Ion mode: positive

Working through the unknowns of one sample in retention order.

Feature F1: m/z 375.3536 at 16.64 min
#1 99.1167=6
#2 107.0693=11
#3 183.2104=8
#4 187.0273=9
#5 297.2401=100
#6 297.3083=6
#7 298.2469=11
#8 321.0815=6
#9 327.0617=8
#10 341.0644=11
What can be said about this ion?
By mass alone: 107.0693 C4H11O3+, 99.1167 C7H15+.

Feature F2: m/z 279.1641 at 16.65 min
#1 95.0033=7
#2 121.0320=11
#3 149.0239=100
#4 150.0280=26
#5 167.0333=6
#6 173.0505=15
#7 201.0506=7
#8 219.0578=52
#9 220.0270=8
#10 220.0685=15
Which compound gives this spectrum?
Ion C16H23O4+, likely [M+H]+ of C16H22O4; structure open.

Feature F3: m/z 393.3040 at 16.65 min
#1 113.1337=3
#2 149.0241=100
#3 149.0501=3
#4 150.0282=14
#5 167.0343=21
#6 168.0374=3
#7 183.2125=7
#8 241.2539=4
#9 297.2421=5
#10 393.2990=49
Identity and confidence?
Ion C22H42NaO4+, likely [M+Na]+ of C22H42O4; structure open.

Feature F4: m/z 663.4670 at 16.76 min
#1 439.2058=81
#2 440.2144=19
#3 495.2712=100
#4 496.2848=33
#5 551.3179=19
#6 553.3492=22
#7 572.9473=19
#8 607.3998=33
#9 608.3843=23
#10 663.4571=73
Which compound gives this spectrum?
Losses from the precursor: C4H8 to 607.3998.

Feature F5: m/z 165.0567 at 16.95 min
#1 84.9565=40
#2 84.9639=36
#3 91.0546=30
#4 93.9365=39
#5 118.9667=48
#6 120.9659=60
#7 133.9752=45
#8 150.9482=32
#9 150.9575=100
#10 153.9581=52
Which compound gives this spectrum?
Best ion formula, uncertain: C9H9O3+. Possibly formed in the source. Some main peaks are unassigned, so the spectrum may be mixed.

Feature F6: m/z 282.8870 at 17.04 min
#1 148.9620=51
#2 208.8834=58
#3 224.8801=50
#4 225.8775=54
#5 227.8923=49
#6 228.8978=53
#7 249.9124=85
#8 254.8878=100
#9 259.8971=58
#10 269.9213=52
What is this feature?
Losses from the precursor: CO to 254.8878, C2H2O3 to 208.8834.

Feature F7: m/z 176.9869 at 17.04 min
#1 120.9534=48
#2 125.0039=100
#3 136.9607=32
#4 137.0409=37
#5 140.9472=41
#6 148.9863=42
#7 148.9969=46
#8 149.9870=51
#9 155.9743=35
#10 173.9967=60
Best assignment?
Not annotated.

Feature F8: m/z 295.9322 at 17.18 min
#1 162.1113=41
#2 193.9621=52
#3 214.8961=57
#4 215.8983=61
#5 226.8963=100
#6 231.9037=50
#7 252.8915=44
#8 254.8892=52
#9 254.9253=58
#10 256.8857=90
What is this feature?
Unknown.

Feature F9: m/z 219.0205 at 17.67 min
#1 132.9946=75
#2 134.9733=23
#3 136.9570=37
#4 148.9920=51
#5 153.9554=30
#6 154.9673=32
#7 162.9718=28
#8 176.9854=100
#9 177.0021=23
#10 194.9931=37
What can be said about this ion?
Reads as iron adduct ion (FeC6H13NO4+). Confidence 0.88.

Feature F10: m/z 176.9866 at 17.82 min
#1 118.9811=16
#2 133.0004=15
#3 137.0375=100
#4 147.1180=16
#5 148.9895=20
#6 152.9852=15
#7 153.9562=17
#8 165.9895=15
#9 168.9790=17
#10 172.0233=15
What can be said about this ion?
Losses from the precursor: CO to 148.9895.

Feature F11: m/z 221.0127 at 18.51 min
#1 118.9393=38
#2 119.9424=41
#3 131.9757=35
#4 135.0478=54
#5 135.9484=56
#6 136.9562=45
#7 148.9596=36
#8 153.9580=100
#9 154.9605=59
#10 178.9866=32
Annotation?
Unassigned.

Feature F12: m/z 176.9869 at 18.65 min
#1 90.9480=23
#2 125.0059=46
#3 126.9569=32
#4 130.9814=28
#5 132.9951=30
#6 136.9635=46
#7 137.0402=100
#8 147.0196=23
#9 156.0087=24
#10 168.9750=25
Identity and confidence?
Losses from the precursor: CO2 to 132.9951, CH2O2 to 130.9814.

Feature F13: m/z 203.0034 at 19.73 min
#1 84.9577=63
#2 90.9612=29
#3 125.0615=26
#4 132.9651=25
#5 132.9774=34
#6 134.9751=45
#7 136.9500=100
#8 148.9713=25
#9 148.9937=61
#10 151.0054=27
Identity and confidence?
Losses from the precursor: 3 H2O to 148.9713.

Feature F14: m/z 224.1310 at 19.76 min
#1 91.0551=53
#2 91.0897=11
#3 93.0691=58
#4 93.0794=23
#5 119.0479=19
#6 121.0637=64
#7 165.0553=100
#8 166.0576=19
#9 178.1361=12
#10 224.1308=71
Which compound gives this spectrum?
Fragments: 165.0553 C9H9O3+, 121.0637 C8H9O+, 93.0691 C7H9+, 91.0551 C7H7+. Best ion formula, uncertain: C12H18NO3+. Confidence 0.85.

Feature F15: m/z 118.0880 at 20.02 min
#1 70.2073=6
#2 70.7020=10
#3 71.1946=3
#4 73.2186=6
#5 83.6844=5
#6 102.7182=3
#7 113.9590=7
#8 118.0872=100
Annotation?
Best ion formula, uncertain: C5H12NO2+. This scan alone may not settle the call.
